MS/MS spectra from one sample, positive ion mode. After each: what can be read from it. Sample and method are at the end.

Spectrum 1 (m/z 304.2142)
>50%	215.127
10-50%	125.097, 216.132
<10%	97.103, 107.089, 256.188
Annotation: Likely formula C15H30NO5 ([M]+, ion C15H30NO5+). Eluted at 200 s.
Candidates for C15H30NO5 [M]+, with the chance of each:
- C[N+](C)(CCO)CCOC(=O)CCCCCCCC(=O)O (in silico) (0.18)
- none of these (0.82)
Annotated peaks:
- 256.188: C14H26NO3+
- 215.127: C11H19O4+
- 125.097: C8H13O+
- 97.103: C7H13+

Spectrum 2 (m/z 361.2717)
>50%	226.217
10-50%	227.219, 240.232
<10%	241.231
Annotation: Ion formula probably C18H37N2O5+. Class: Carboxylic acids and derivatives. Eluted at 371 s.
Annotated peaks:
- 240.232: C15H30NO+
- 226.217: C14H28NO+

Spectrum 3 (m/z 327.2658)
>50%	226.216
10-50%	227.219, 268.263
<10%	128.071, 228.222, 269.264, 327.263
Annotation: Likely formula C18H34N2O3 ([M+H]+, ion C18H35N2O3+). Eluted at 415 s.
Annotated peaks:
- 327.263: C18H35N2O3+ (precursor)
- 268.263: C17H34NO+
- 226.216: C14H28NO+
- 128.071: C6H10NO2+

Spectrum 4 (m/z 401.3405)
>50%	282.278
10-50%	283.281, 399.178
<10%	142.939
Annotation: [M+H]+ of C22H44N2O4; a weak lead is CCCCCCCCCCCCCCCC(=O)NCCN(CCO)CC(=O)O or something close to it. Class: Carboxylic acids and derivatives. Eluted at 443 s.
Candidates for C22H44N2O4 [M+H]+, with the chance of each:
- CCCCCCCCCCCCCCCC(=O)NCCN(CCO)CC(=O)O (0.54)
- none of these (0.46)
Annotated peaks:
- 282.278: C18H36NO+

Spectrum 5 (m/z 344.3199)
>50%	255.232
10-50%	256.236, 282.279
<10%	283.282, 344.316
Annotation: Ion formula probably C20H42NO3+. Eluted at 444 s.
Annotated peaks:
- 344.316: C20H42NO3+ (precursor)
- 282.279: C18H36NO+
- 255.232: C16H31O2+

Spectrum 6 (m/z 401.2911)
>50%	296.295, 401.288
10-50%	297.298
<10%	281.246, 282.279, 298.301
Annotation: Formula candidates: C23H37N4O2+ (score 0.09, explains 92%). Eluted at 449 s.

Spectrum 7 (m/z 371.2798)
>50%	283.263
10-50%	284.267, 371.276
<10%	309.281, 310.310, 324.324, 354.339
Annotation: Formula candidates: C21H39O5+ (score 0.38, explains 53%). Eluted at 483 s.

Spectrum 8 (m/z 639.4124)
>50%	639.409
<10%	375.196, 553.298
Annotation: Ion formula probably C35H59O10+. A better scan would help confirm this. Eluted at 488 s.
Candidates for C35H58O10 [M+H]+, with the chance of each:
- CCCCCCC1C(=O)OC(C)C(O)C=CC=CC=CC=CC=C(C)C(O)CC(O)CC(O)CC(O)CC(O)CC(O)CC1O (0.29)
- none of these (0.71)
Annotated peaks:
- 639.409: C35H59O10+ (precursor)
- 553.298: C29H45O10+

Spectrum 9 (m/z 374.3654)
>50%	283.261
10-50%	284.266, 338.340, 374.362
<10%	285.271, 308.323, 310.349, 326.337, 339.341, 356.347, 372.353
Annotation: Ion formula probably C22H48NO3+. Much of the strong signal is not assigned to this ion. Eluted at 502 s.

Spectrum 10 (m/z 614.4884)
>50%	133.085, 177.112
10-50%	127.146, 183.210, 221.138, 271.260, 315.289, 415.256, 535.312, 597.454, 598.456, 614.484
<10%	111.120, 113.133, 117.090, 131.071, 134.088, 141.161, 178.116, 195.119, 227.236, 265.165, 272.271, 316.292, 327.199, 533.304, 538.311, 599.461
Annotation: [M+NH4]+ of C31H64O10; a weak lead is CCCCCCCCCCCCCOCCOCCOCCOCCOCCOCCOCCOCCOCCO or something close to it. Class: Organooxygen compounds. Eluted at 530 s.
Candidates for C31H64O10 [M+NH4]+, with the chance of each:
- CCCCCCCCCCCCCOCCOCCOCCOCCOCCOCCOCCOCCOCCO (0.37)
- CC(C)CCCCCCCCCCOCCOCCOCCOCCOCCOCCOCCOCCOCCO (0.06)
- CCCCCCCCCCC(C)COCCOCCOCCOCCOCCOCCOCCOCCOCCO (0.04)
- none of these (0.53)
Annotated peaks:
- 614.484: C31H68NO10+ (precursor)
- 597.454: C31H65O10+
- 415.256: C18H39O10+
- 315.289: C19H39O3+
- 271.260: C17H35O2+
- 265.165: C12H25O6+
- 227.236: C15H31O+
- 221.138: C10H21O5+
- 195.119: C15H15+
- 183.210: C13H27+
- 177.112: C8H17O4+
- 133.085: C6H13O3+
- 131.071: C6H11O3+
- 117.090: C6H13O2+
- 113.133: C8H17+

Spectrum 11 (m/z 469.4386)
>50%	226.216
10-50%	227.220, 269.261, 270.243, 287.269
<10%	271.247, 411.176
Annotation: Likely N-[2-[dodecanoyl(2-hydroxyethyl)amino]ethyl]dodecanamide, CCCCCCCCCCCC(=O)NCCN(CCO)C(=O)CCCCCCCCCCC or a close isomer (C28H56N2O3, [M+H]+). Class: Fatty Acyls. Eluted at 616 s.
Candidates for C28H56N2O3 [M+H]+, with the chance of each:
- N-[2-[dodecanoyl(2-hydroxyethyl)amino]ethyl]dodecanamide, CCCCCCCCCCCC(=O)NCCN(CCO)C(=O)CCCCCCCCCCC (0.71)
- none of these (0.29)
Annotated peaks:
- 287.269: C16H35N2O2+
- 270.243: C16H32NO2+
- 269.261: C16H33N2O+
- 226.216: C14H28NO+

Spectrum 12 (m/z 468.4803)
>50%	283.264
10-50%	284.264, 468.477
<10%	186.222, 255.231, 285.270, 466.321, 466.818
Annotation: Likely formula C30H62NO2 ([M]+, ion C30H62NO2+). Class: Fatty Acyls. Eluted at 653 s.
Candidates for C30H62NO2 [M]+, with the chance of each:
- CCCCCCCCCCCCCCCC(=O)OCC[N+](C)(C)CCCCCCCCCC (in silico) (0.12)
- tributyl(2-hexadecanoyloxyethyl)azanium, CCCCCCCCCCCCCCCC(=O)OCC[N+](CCCC)(CCCC)CCCC (0.11)
- none of these (0.77)
Annotated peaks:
- 468.477: C30H62NO2+ (precursor)
- 283.264: C18H35O2+

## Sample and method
Organism listed for the study: Homo sapiens
Acquired on: maXis
Preparation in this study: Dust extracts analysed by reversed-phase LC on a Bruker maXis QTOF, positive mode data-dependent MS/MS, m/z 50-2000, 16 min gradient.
Health: no asthma
Material: child mattress dust
Data set: Mattress Dust
MassIVE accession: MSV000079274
